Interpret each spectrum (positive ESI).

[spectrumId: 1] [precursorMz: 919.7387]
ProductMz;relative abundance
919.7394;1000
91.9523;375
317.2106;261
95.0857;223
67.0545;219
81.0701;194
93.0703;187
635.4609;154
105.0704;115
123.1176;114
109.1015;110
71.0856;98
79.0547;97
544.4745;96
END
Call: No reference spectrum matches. No confident formula. By mass alone: 123.1176 C9H15+, 109.1015 C8H13+, 105.0704 C8H9+, 95.0857 C7H11+, 93.0703 C7H9+, 81.0701 C6H9+, 79.0547 C6H7+, 71.0856 C5H11+, 67.0545 C5H7+. Retention time: 19.0 min. CE 27.5.

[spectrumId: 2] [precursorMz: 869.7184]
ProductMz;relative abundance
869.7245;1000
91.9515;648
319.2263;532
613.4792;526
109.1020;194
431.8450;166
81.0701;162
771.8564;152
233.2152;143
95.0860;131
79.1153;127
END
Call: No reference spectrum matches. No confident formula. By mass alone: 109.1020 C8H13+, 95.0860 C7H11+, 81.0701 C6H9+. Retention time: 19.0 min. CE 27.5.

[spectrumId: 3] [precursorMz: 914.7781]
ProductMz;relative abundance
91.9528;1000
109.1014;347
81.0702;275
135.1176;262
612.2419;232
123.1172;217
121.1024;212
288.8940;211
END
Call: Tentative composition C57H104NO7+. Much of the strong signal is not assigned to this ion. Retention time: 19.0 min. CE 27.5.

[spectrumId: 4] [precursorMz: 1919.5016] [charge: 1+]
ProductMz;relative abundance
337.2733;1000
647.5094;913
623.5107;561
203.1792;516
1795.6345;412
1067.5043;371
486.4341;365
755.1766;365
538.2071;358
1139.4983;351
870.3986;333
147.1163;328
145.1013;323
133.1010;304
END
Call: Ion formula C126H200NO12+; adduct and structure open. This ion alone may not settle the call. Much of the strong signal is not assigned to this ion. Retention time: 19.1 min. CE 27.5.

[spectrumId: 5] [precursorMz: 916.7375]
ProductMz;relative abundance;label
95.0860;1000;C7H11+
91.9508;934;
81.0702;743;C6H9+
109.1017;675;C8H13+
67.0547;650;C5H7+
603.5341;627;C39H71O4+
601.5181;475;C39H69O4+
83.0858;424;C6H11+
617.5104;377;
121.1014;352;C9H13+
135.1170;337;C10H15+
91.0546;313;C7H7+
97.1018;313;C7H13+
147.1173;302;C11H15+
END
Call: Tentative composition C59H98NO6+. The spectrum may be mixed. Retention time: 19.2 min. CE 27.5.

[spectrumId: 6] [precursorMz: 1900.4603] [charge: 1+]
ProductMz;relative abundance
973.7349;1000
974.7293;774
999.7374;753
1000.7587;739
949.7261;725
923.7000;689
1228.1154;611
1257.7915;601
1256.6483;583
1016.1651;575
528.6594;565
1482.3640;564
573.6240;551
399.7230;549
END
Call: Tentative composition C124H196NaO12+. This ion alone may not settle the call. Much of the strong signal is not assigned to this ion. Retention time: 19.2 min. CE 27.5.

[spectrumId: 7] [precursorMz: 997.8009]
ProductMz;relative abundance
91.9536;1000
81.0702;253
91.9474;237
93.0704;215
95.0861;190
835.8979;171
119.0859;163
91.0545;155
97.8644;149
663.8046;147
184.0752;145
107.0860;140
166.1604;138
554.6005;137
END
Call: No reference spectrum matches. No confident formula. By mass alone: 166.1604 C11H20N+, 119.0859 C9H11+, 107.0860 C8H11+, 95.0861 C7H11+, 93.0704 C7H9+, 91.0545 C7H7+, 81.0702 C6H9+. Often a marker: 91.0545 (benzyl or tropylium); isomers are possible. Retention time: 19.2 min. CE 27.5.

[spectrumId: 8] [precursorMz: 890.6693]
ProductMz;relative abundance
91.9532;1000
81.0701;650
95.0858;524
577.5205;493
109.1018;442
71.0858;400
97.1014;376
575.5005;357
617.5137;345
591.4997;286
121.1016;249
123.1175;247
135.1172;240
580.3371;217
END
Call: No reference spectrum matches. No confident formula. By mass alone: 135.1172 C10H15+, 123.1175 C9H15+, 121.1016 C9H13+, 109.1018 C8H13+, 97.1014 C7H13+, 95.0858 C7H11+, 81.0701 C6H9+, 71.0858 C5H11+. The spectrum may be mixed. Retention time: 19.2 min. CE 27.5.

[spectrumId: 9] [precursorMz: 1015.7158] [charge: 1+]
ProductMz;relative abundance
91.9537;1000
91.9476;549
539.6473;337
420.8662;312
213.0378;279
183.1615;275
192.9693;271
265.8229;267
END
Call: Ion formula C65H100KO6+; adduct and structure open. This ion alone may not settle the call. Much of the strong signal is not assigned to this ion. Retention time: 19.3 min. CE 27.5.

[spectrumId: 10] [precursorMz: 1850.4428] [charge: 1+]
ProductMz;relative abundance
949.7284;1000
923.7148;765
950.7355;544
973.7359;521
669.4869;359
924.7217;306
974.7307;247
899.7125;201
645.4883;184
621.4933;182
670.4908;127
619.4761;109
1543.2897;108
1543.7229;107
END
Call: Tentative composition C122H193O12+. This ion alone may not settle the call. Much of the strong signal is not assigned to this ion. Retention time: 19.4 min. CE 27.5.

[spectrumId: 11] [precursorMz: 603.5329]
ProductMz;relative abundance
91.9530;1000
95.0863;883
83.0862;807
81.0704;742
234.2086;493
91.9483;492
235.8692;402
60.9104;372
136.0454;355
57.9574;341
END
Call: Tentative composition C39H71O4+. Much of the strong signal is not assigned to this ion. Retention time: 19.4 min. CE 27.5.

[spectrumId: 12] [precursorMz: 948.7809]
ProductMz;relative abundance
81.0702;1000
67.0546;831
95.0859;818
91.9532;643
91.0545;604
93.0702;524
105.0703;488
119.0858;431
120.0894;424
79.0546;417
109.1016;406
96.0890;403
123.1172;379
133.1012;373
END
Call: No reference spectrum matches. No confident formula. By mass alone: 133.1012 C10H13+, 123.1172 C9H15+, 119.0858 C9H11+, 109.1016 C8H13+, 105.0703 C8H9+, 95.0859 C7H11+, 93.0702 C7H9+, 91.0545 C7H7+, 81.0702 C6H9+, 79.0546 C6H7+, 67.0546 C5H7+. Often a marker: 91.0545 (benzyl or tropylium); isomers are possible. Retention time: 19.4 min. CE 27.5.

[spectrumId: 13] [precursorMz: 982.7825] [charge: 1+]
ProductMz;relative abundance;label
91.9528;1000;
81.0701;468;C6H9+
95.0858;364;C7H11+
91.0543;299;C7H7+
105.0700;276;C8H9+
119.0863;260;C9H11+
93.0701;259;C7H9+
337.2744;258;C21H37O3+
270.3405;250;
131.0866;241;C10H11+
615.5612;231;
133.1021;228;C10H13+
115.0531;217;
89.0427;205;
END
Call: Tentative composition C64H104NO6+. A better scan would help confirm this. Retention time: 19.4 min. CE 27.5.

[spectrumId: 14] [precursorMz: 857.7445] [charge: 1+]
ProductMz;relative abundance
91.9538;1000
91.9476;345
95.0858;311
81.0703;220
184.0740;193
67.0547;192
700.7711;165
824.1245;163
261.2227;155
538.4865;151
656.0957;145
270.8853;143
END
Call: Tentative composition C54H98NO6+. The selected precursor is its M+1 isotope peak. Retention time: 19.4 min. CE 27.5.

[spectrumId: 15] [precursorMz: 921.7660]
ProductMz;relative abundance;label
81.0702;1000;C6H9+
95.0858;989;C7H11+
67.0544;564;C5H7+
121.1019;518;C9H13+
93.0702;512;C7H9+
91.9502;504;
135.1178;352;C10H15+
83.0859;332;C6H11+
119.0862;331;C9H11+
109.1019;321;C8H13+
107.0863;316;C8H11+
133.1020;288;C10H13+
91.0545;280;C7H7+
319.2235;253;C15H31N2O5+
END
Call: Tentative composition C58H101N2O6+. This ion alone may not settle the call. Retention time: 19.4 min. CE 27.5.

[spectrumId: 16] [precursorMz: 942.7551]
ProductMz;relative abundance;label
91.9546;1000;
91.9480;894;
95.0861;867;C7H11+
81.0706;685;C6H9+
93.0703;551;C7H9+
105.0704;473;C8H9+
135.1170;435;C10H15+
147.1164;419;C11H15+
67.0547;418;C5H7+
131.0855;411;C10H11+
109.1018;409;C8H13+
83.0860;399;C6H11+
91.0545;399;C7H7+
117.0713;379;C9H9+
END
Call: Tentative composition C61H100NO6+. Retention time: 19.4 min. CE 27.5.

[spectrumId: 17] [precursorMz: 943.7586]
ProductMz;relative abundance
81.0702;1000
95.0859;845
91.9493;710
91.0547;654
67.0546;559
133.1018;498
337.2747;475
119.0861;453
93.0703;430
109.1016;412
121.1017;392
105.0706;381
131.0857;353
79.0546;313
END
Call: Tentative composition C61H100NO6+. Retention time: 19.4 min. CE 27.5.

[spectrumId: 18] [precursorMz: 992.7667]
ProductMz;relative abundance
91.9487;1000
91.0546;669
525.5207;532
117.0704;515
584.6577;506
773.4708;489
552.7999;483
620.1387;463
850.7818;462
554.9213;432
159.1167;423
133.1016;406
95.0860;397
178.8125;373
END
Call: Tentative composition C63H103NNaO6+. This ion alone may not settle the call. Much of the strong signal is not assigned to this ion. Retention time: 19.5 min. CE 27.5.

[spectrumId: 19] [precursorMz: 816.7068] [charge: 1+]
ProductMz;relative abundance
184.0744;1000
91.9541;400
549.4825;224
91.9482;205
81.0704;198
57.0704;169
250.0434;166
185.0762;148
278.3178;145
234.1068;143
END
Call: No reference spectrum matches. No confident formula. By mass alone: 81.0704 C6H9+, 57.0704 C4H9+. Retention time: 19.5 min. CE 27.5.

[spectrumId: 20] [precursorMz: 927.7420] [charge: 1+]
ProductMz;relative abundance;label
95.0860;1000;C7H11+
927.7416;996;C59H100NaO6+ precursor
81.0702;905;C6H9+
67.0545;777;C5H7+
121.1014;693;C9H13+
109.1017;666;C8H13+
337.2757;638;C21H37O3+
133.1018;598;C10H13+
287.2378;547;C20H31O+
269.2270;515;C20H29+
119.0859;508;C9H11+
91.9530;496;
93.0703;487;C7H9+
203.1801;454;C15H23+
END
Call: Tentative composition C59H100NaO6+. Retention time: 19.5 min. CE 27.5.

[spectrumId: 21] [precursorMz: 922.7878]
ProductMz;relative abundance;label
81.0701;1000;C6H9+
95.0858;803;C7H11+
109.1016;676;C8H13+
91.9521;660;
67.0546;591;C5H7+
93.0707;535;C7H9+
121.1020;458;C9H13+
625.5138;425;
135.1179;358;C10H15+
79.0549;320;C6H7+
123.1176;307;C9H15+
107.0861;292;C8H11+
83.0861;270;C6H11+
133.1019;234;C10H13+
END
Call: Tentative composition C59H104NO6+. Retention time: 19.5 min. CE 27.5.

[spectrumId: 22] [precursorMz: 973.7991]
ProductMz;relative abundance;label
645.4859;1000;
81.0702;400;C6H9+
95.0860;379;C7H11+
623.5061;318;C41H67O4+
717.4928;311;
91.9521;283;
91.0546;253;C7H7+
109.1021;242;C8H13+
351.2333;235;C24H31O2+
93.0708;230;C7H9+
105.0709;223;C8H9+
119.0864;208;C9H11+
79.0548;178;C6H7+
133.1026;175;C10H13+
END
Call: Tentative composition C62H105N2O6+. This ion alone may not settle the call. Retention time: 19.5 min. CE 27.5.

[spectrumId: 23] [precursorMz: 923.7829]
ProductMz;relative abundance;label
667.4714;1000;
595.4722;914;
645.4879;738;C38H65N2O6+
573.4886;620;
351.2309;564;
81.0701;542;C6H9+
95.0859;496;C7H11+
91.9492;323;
67.0546;315;C5H7+
619.4728;290;C36H63N2O6+
669.4888;286;C40H65N2O6+
93.0703;279;C7H9+
91.0548;276;C7H7+
621.4853;276;C36H65N2O6+
END
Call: Ion formula C58H103N2O6+; adduct and structure open. This ion alone may not settle the call. The spectrum may be mixed. Retention time: 19.5 min. CE 27.5.

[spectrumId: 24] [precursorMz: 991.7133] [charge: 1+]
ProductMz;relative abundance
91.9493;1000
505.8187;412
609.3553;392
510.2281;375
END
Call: Tentative composition C63H100KO6+. This ion alone may not settle the call. Much of the strong signal is not assigned to this ion. Retention time: 19.5 min. CE 27.5.

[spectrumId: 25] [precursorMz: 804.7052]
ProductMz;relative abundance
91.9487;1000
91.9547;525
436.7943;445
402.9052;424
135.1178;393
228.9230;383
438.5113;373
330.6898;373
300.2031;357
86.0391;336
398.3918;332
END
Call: Tentative composition C50H94NO6+. A better scan would help confirm this. Much of the strong signal is not assigned to this ion. Retention time: 19.5 min. CE 27.5.

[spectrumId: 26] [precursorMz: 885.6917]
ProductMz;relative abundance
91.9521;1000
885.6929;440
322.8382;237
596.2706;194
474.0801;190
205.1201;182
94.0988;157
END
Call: Tentative composition C56H94NaO6+. This ion alone may not settle the call. Much of the strong signal is not assigned to this ion. Retention time: 19.5 min. CE 27.5.

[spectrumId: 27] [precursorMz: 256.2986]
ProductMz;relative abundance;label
256.3005;1000;C17H38N+ precursor
60.0810;13;C3H10N+ loss of C14H28
91.9495;11;
57.0704;7;C4H9+ loss of C13H29N
END
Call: [M]+ of C17H38N; probably Trimethyltetradecylammonium, CCCCCCCCCCCCCC[N+](C)(C)C or a near isomer. Class: Organonitrogen compounds. Retention time: 19.5 min. CE 27.5.
Ranked candidates for C17H38N [M]+: Trimethyltetradecylammonium, CCCCCCCCCCCCCC[N+](C)(C)C 78%; none of these 22%

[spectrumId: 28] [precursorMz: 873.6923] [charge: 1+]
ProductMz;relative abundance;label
873.6970;1000;C55H94NaO6+ precursor
595.4717;135;
617.4532;97;C39H62NaO4+
593.4550;85;
569.4575;83;
95.0861;81;C7H11+
91.9525;75;
597.4897;62;
81.0703;56;C6H9+
109.1019;53;C8H13+
573.4913;53;
97.0779;53;
645.4882;50;C41H66NaO4+
547.4741;40;
END
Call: Tentative composition C55H94NaO6+. Retention time: 19.5 min. CE 27.5.

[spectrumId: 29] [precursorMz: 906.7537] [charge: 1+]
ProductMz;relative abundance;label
81.0703;1000;C6H9+
95.0862;878;C7H11+
91.9490;674;
561.4868;666;C36H65O4+
67.0546;624;C5H7+
121.1016;591;C9H13+
109.1017;498;C8H13+
83.0858;460;C6H11+
79.0544;400;C6H7+
69.0704;384;C5H9+
97.1020;355;C7H13+
107.0859;340;C8H11+
119.0857;334;C9H11+
93.0704;308;C7H9+
END
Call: Tentative composition C58H100NO6+. Retention time: 19.5 min. CE 27.5.

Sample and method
Sample origin: Mus musculus
Acquired on: Thermo Q Exactive Orbitrap
Medium: control diet
Material: blood plasma
Treatment: dimethyl fumarate
Run details: chromatography: Reversed phase; Thermo Acclaim C30 (150 x 2.1mm,3um); diet: ctrl; sample source: Plasma
Dataset: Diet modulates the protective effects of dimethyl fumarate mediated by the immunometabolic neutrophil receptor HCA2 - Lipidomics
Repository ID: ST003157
